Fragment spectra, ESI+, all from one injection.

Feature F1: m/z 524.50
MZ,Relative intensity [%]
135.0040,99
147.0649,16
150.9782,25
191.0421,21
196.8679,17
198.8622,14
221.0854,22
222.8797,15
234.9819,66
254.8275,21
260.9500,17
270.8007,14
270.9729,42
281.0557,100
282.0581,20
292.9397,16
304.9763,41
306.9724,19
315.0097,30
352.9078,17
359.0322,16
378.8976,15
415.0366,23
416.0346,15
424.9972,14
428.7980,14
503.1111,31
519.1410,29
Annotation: Reads as siloxane background ion. This scan alone may not settle the call. Eluted at 134 s.

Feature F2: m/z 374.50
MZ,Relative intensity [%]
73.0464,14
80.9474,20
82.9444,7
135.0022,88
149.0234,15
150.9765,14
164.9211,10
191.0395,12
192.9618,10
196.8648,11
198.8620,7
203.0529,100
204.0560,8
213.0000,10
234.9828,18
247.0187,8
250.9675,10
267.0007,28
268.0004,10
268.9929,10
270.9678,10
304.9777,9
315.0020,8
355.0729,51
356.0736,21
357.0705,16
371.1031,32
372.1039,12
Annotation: Reads as siloxane background ion. This scan alone may not settle the call. Eluted at 135 s.

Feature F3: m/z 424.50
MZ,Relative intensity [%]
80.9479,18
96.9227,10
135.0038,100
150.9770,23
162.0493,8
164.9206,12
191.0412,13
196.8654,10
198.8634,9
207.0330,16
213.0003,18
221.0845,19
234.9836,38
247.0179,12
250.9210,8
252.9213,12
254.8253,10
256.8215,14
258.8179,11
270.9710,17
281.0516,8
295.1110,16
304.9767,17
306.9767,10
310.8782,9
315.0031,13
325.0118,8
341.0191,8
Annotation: Reads as siloxane background ion. This scan alone may not settle the call. Eluted at 135 s.

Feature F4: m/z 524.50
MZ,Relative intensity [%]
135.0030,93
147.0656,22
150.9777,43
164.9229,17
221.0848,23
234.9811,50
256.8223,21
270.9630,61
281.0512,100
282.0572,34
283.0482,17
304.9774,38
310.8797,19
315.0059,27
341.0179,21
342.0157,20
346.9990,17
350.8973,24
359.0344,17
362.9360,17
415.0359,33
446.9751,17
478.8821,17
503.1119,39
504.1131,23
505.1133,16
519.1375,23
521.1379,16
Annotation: Reads as siloxane background ion. This scan alone may not settle the call. Eluted at 135 s.

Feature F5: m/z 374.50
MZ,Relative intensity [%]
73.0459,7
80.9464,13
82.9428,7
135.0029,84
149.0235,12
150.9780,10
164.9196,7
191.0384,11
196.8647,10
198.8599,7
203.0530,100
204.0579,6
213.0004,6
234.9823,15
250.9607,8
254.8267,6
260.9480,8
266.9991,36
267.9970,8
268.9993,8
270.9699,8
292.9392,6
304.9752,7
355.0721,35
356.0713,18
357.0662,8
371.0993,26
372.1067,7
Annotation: Reads as siloxane background ion. This scan alone may not settle the call. Eluted at 136 s.

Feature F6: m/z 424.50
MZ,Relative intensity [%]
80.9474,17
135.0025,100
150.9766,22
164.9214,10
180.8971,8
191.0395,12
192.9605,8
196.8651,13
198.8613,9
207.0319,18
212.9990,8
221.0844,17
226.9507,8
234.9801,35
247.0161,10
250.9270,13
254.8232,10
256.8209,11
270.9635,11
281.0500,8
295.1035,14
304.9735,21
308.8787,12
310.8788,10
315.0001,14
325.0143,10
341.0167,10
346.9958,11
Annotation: Reads as siloxane background ion. This scan alone may not settle the call. Eluted at 136 s.

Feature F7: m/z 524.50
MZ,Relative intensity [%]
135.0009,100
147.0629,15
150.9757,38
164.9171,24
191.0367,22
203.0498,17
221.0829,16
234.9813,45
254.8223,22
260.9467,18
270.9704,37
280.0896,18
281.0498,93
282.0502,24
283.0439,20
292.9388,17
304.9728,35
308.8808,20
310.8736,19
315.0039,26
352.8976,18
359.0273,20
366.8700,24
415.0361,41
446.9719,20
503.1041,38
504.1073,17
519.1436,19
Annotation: Reads as siloxane background ion. This scan alone may not settle the call. Eluted at 136 s.

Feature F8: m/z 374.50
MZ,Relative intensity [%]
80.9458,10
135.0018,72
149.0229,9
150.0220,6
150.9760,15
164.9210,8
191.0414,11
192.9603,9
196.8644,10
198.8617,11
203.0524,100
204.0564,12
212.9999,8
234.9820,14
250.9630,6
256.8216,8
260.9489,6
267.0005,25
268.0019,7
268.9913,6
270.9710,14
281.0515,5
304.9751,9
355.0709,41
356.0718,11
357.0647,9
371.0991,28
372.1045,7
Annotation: Reads as siloxane background ion. This scan alone may not settle the call. Eluted at 136 s.

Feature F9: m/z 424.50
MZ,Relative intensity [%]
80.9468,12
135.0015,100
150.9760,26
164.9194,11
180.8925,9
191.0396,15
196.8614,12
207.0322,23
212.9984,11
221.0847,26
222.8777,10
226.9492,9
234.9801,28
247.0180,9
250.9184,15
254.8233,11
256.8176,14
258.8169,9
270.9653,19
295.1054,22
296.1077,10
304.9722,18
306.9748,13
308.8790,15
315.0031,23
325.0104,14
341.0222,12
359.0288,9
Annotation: Reads as siloxane background ion. This scan alone may not settle the call. Eluted at 136 s.

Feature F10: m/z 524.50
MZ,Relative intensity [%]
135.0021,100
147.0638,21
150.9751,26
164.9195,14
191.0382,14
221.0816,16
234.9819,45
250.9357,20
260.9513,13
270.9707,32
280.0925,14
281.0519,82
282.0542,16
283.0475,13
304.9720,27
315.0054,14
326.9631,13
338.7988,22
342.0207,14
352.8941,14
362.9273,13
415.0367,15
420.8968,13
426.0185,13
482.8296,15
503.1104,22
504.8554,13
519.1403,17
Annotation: Reads as siloxane background ion. This scan alone may not settle the call. Eluted at 136 s.

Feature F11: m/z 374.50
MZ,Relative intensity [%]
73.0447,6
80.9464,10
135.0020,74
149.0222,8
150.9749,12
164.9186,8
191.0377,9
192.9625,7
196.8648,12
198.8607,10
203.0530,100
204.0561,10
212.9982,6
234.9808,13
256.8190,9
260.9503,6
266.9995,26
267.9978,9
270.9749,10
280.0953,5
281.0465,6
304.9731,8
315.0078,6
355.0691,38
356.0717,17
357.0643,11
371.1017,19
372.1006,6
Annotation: Reads as siloxane background ion. This scan alone may not settle the call. Eluted at 137 s.

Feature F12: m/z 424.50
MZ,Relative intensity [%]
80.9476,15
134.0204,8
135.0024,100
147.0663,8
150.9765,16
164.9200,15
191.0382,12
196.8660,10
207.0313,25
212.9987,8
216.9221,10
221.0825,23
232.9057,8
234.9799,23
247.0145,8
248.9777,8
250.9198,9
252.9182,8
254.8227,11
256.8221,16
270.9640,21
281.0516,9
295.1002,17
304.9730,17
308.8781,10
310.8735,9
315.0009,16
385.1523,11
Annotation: Reads as siloxane background ion. This scan alone may not settle the call. Eluted at 137 s.

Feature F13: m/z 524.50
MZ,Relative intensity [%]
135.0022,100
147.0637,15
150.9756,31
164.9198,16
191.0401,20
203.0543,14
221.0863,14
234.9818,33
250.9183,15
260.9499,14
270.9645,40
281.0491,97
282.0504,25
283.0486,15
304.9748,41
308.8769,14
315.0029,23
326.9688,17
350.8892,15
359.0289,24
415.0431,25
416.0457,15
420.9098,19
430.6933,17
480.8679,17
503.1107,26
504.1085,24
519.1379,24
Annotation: Reads as siloxane background ion. This scan alone may not settle the call. Eluted at 137 s.

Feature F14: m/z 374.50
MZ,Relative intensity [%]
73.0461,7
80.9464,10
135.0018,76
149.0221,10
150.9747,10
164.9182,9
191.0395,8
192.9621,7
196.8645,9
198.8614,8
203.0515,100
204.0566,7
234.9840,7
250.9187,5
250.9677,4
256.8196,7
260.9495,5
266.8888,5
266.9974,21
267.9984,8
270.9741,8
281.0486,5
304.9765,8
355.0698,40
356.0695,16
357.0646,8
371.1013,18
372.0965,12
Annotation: Reads as siloxane background ion. This scan alone may not settle the call. Eluted at 138 s.

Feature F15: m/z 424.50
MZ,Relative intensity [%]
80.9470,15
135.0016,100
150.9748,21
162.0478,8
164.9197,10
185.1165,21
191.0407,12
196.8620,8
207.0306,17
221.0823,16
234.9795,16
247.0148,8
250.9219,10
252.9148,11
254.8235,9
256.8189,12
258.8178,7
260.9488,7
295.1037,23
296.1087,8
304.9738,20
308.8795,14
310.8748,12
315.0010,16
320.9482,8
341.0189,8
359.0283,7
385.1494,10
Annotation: Reads as siloxane background ion. This scan alone may not settle the call. Eluted at 138 s.

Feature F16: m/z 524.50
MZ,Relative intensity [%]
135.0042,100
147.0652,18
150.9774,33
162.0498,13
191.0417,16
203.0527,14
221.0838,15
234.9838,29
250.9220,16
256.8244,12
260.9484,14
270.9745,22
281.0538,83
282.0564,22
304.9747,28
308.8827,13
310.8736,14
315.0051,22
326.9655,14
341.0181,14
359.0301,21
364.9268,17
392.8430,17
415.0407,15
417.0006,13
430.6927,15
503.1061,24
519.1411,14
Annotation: Reads as siloxane background ion. This scan alone may not settle the call. Eluted at 138 s.

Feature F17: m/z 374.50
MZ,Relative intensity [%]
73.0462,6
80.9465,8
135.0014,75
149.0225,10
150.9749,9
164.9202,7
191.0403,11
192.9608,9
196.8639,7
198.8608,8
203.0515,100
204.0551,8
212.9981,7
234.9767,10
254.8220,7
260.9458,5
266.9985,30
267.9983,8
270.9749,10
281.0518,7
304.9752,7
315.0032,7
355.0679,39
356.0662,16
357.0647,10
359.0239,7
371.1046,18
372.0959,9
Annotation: Reads as siloxane background ion. This scan alone may not settle the call. Eluted at 138 s.

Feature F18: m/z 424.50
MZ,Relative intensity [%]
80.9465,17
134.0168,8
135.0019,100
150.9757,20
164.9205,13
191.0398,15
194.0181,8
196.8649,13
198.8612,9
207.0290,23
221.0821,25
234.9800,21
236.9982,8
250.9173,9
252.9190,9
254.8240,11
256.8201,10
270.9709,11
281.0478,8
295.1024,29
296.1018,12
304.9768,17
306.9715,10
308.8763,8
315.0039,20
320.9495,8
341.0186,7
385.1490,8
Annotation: Reads as siloxane background ion. This scan alone may not settle the call. Eluted at 138 s.

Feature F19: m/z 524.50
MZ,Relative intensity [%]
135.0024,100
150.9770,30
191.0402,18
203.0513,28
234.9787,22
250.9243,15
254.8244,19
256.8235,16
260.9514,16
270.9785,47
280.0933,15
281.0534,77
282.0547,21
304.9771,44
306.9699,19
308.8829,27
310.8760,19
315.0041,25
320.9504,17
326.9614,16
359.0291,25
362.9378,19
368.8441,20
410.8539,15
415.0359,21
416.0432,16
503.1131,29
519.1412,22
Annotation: Reads as siloxane background ion. This scan alone may not settle the call. Eluted at 138 s.

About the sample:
Sample origin: Homo sapiens
Acquired on: TripleTOF 5600+
Clinical group: NASH without carcinoma
Method: SWATH positive mode
Material: serum
Study: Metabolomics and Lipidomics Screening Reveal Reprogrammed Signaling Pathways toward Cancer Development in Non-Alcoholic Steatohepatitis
